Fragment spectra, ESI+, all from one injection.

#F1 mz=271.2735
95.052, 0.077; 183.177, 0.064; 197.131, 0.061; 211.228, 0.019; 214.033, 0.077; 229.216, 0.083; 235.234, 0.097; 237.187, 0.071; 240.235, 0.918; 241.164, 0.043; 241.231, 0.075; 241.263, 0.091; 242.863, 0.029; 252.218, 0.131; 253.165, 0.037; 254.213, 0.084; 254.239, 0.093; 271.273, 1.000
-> Ion formula probably C16H35N2O+. This scan alone may not settle the call. Much of the strong signal is not assigned to this ion. Eluted at 4.7 min.

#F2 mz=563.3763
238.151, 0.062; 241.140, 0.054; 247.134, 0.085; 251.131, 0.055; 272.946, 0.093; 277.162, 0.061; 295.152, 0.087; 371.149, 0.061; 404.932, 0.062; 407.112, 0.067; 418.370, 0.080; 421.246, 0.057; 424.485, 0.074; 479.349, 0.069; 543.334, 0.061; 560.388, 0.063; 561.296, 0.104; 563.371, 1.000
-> The ion is C27H56NaO10+. This ion alone may not settle the call. Eluted at 4.7 min.

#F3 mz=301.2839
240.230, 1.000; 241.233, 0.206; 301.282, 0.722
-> Likely lauramidopropyl dimethylamine oxide, CCCCCCCCCCCC(=O)NCCC[N+](C)(C)[O-] or a close isomer (C17H36N2O2, [M+H]+). Likely class: Fatty Acyls. (p = 0.76). Eluted at 4.7 min.
Annotated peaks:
  m/z 301.282 C17H37N2O2+ (precursor)
  m/z 240.230 C15H30NO+ (C2H7NO lost)
Ranked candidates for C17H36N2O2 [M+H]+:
  lauramidopropyl dimethylamine oxide, CCCCCCCCCCCC(=O)NCCC[N+](C)(C)[O-] (0.76)
  other (0.24)

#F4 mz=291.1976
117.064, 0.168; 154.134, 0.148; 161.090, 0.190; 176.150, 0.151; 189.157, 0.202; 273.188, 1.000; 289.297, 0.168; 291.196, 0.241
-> The ion is C18H27O3+. This scan alone may not settle the call. Eluted at 4.8 min.

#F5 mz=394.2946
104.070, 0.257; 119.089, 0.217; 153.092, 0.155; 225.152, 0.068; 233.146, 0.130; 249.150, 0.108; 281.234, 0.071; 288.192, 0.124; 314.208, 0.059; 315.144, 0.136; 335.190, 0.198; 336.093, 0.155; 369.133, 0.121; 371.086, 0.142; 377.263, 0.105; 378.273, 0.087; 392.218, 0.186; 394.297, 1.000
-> Ion formula probably C23H40NO4+. This scan alone may not settle the call. Eluted at 4.8 min.

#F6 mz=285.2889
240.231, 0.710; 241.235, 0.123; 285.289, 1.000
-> Ion C17H37N2O+, likely [M+H]+ of C17H36N2O; structure open. (p = 0.82). Eluted at 4.8 min.
Annotated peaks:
  m/z 285.289 C17H37N2O+ (precursor)
  m/z 240.231 C15H30NO+ (C2H7N lost)
Ranked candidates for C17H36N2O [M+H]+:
  N-[3-(Dimethylamino)propyl]dodecanamide, CCCCCCCCCCCC(=O)NCCCN(C)C (0.30)
  N-[2-(dimethylamino)ethyl]tridecanamide, CCCCCCCCCCCCC(=O)NCCN(C)C (0.10)
  N-[3-(ethylamino)propyl]dodecanamide, CCCCCCCCCCCC(=O)NCCCNCC (0.05)
  other (0.55)

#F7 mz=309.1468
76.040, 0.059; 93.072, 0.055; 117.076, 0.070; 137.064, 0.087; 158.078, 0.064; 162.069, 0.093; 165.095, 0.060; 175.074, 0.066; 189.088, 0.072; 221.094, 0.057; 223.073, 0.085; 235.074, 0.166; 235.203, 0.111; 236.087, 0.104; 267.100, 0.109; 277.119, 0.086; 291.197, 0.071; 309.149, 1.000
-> Ion formula probably C20H21O3+. This scan alone may not settle the call. Eluted at 4.8 min.

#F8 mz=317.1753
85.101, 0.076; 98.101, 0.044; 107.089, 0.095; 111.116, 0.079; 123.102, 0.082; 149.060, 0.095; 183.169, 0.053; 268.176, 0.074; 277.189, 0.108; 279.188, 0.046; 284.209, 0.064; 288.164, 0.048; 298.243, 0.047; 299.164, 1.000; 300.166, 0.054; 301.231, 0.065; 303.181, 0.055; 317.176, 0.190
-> The ion is C19H25O4+. This scan alone may not settle the call. (p = 0.90). Eluted at 4.8 min.
Annotated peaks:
  m/z 317.176 C19H25O4+ (precursor)
  m/z 299.164 C19H23O3+ (H2O lost)
  m/z 149.060 C9H9O2+
  m/z 111.116 C8H15+
  m/z 85.101 C6H13+
Ranked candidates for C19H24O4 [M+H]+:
  C=C(C)C1CC(C)=CC1c1c(O)cc(CCC)c(C(=O)O)c1O (0.22)
  COC(=O)c1ccc(C2OC(C)(C)C3CC(=O)C(C)C2C3)cc1 (0.03)
  other (0.75)

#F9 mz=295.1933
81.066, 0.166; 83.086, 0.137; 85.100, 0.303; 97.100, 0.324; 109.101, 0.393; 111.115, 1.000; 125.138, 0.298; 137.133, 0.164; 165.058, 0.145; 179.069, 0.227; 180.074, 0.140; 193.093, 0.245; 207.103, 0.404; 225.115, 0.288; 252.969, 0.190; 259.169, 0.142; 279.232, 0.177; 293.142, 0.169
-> Ion formula probably C14H31O4S+. This scan alone may not settle the call. Much of the strong signal is not assigned to this ion. Eluted at 4.8 min.

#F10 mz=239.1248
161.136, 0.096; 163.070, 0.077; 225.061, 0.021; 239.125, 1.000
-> Ion formula probably C11H20NaO4+. This scan alone may not settle the call. Eluted at 4.9 min.

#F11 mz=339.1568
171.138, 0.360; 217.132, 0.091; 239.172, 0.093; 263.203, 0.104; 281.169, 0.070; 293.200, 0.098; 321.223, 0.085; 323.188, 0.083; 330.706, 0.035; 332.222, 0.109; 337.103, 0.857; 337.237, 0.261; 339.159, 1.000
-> Ion formula probably C19H24NaO4+. This ion alone may not settle the call. Eluted at 4.9 min.

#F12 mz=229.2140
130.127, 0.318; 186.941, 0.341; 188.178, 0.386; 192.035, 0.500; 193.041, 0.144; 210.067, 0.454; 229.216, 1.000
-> Ion formula probably C14H29O2+. This scan alone may not settle the call. Eluted at 4.9 min.

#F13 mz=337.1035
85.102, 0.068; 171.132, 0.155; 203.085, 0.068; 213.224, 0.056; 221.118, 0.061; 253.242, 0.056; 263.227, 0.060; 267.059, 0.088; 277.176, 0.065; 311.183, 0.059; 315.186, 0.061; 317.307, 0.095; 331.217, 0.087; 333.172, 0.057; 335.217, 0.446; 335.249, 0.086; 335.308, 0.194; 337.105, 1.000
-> Ion formula probably C18H18NaO5+. This ion alone may not settle the call. Eluted at 4.9 min.

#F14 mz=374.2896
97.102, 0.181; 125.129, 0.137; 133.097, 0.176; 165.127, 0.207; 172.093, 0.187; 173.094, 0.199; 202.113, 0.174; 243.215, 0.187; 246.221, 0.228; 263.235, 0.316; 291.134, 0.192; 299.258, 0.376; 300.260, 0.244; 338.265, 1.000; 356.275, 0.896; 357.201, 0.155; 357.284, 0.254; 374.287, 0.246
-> Ion formula probably C20H40NO5+. Eluted at 4.9 min.

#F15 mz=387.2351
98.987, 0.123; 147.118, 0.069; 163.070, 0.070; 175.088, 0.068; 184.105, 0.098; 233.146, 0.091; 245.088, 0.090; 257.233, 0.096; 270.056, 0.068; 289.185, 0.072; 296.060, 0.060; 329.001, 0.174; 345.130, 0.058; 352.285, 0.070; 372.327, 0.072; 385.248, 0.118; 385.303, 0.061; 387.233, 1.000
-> The ion is C18H36NaO7+. This ion alone may not settle the call. Eluted at 4.9 min.

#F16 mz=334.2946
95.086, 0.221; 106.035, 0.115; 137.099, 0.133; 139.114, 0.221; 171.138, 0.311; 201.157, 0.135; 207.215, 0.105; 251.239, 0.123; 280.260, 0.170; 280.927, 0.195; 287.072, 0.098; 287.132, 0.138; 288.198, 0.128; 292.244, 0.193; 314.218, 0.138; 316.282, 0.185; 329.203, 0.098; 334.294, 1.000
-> Ion formula probably C18H40NO4+. Eluted at 4.9 min.

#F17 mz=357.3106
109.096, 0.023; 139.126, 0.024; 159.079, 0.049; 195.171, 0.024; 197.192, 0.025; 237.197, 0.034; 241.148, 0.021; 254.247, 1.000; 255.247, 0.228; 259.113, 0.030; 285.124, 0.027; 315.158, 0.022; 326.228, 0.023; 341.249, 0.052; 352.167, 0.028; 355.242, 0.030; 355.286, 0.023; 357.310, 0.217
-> The ion is C20H41N2O3+. This scan alone may not settle the call. (p = 0.91). Eluted at 4.9 min.
Annotated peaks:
  m/z 357.310 C20H41N2O3+ (precursor)
  m/z 254.247 C16H32NO+
  m/z 159.079 C11H11O+
Ranked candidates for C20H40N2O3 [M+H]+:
  carboxymethyl-dimethyl-[3-(tridecanoylamino)propyl]azanium, CCCCCCCCCCCCC(=O)NCCC[N+](C)(C)CC(=O)[O-] (0.14)
  CCCCCCCCCCCCCC(=O)NCC[N+](C)(C)CC(=O)[O-] (in silico) (0.04)
  other (0.82)

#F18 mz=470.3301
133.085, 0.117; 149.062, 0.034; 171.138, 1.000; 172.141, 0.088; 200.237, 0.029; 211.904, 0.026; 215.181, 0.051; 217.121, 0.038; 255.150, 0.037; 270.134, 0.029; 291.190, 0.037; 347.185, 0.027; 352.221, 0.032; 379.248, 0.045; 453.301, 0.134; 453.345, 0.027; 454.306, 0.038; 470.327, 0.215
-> Ion formula probably C22H48NO9+. This ion alone may not settle the call. (p = 0.88). Eluted at 5.0 min.
Annotated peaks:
  m/z 470.327 C22H48NO9+ (precursor)
  m/z 171.138 C10H19O2+
  m/z 133.085 C6H13O3+

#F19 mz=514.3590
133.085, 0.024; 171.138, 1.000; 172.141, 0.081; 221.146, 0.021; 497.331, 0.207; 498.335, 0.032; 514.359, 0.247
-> [M+NH4]+ of C24H48O10; a weak lead is CCCCCCCC(=O)OCCOCCOCCOCCOCCOCCOCCOCCO or something close to it. (p = 0.50). Eluted at 5.0 min.
Annotated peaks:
  m/z 514.359 C24H52NO10+ (precursor)
  m/z 497.331 C24H49O10+ (NH3 lost)
  m/z 171.138 C10H19O2+
Ranked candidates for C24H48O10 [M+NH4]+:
  CCCCCCCC(=O)OCCOCCOCCOCCOCCOCCOCCOCCO (0.42)
  CCCCC(CC)C(=O)OCCOCCOCCOCCOCCOCCOCCOCCO (0.23)
  other (0.35)

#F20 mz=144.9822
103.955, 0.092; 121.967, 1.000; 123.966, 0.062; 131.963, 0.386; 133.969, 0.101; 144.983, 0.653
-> Probably not a sample metabolite as such: chromium adduct ion, CrC2H7NO3+. (p = 0.86). Eluted at 5.0 min.

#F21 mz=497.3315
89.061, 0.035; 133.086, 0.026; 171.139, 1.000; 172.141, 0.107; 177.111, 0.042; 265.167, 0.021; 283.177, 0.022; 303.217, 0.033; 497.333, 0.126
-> Ion C24H49O10+, likely [M+H]+ of C24H48O10; structure open. (p = 0.80). Eluted at 5.0 min.
Annotated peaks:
  m/z 497.333 C24H49O10+ (precursor)
  m/z 177.111 C8H17O4+
  m/z 171.139 C10H19O2+
Ranked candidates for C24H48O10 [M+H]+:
  CCCCCCCC(=O)OCCOCCOCCOCCOCCOCCOCCOCCO (0.45)
  CCCCC(CC)C(=O)OCCOCCOCCOCCOCCOCCOCCOCCO (0.08)
  other (0.47)

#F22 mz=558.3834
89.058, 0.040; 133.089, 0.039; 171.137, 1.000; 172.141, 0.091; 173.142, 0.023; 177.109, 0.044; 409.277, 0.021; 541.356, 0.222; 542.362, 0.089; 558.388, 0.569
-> Likely CCCCCCCC(=O)OCCOCCOCCOCCOCCOCCOCCOCCOCCO (C26H52O11, [M+NH4]+). (p = 0.72). Eluted at 5.0 min.
Annotated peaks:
  m/z 558.388 C26H56NO11+ (precursor)
  m/z 541.356 C26H53O11+ (NH3 lost)
  m/z 171.137 C10H19O2+
Ranked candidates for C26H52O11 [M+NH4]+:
  CCCCCCCC(=O)OCCOCCOCCOCCOCCOCCOCCOCCOCCO (0.72)
  CCCCC(CC)C(=O)OCCOCCOCCOCCOCCOCCOCCOCCOCCO (0.05)
  other (0.23)

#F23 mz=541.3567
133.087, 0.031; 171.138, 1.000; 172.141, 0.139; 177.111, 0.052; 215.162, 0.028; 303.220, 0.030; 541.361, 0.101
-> [M+H]+ of C26H52O11; best candidate, uncertain: CCCCCCCC(=O)OCCOCCOCCOCCOCCOCCOCCOCCOCCO. Likely class: Fatty Acyls. (p = 0.52). Eluted at 5.0 min.
Annotated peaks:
  m/z 541.361 C26H53O11+ (precursor)
  m/z 177.111 C8H17O4+
  m/z 171.138 C10H19O2+
Ranked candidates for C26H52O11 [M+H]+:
  CCCCCCCC(=O)OCCOCCOCCOCCOCCOCCOCCOCCOCCO (0.52)
  CCCCC(CC)C(=O)OCCOCCOCCOCCOCCOCCOCCOCCOCCO (0.14)
  other (0.34)

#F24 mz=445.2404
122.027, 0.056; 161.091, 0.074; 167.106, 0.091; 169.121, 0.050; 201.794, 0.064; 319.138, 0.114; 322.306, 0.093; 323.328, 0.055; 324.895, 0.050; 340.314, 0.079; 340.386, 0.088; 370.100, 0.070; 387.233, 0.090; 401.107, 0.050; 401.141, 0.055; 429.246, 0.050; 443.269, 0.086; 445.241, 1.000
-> The ion is C20H38NaO9+. This scan alone may not settle the call. Eluted at 5.0 min.

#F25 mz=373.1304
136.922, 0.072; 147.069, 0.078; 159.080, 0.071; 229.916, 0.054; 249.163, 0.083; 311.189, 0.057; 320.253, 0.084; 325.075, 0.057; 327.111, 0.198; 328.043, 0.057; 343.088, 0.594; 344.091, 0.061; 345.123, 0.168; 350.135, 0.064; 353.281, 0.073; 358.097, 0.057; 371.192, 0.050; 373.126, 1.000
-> The ion is C20H21O7+. This scan alone may not settle the call. Eluted at 5.0 min.

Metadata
Source: Homo sapiens
Mass spectrometer: maXis
Preparation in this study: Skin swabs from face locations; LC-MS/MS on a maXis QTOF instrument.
This injection: treatment: Colgate facial cleanser; time: day 14, 88 hours after use; material: facial skin swab
Project: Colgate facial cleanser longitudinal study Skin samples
Keywords: Facial cleanser, skin, temporal
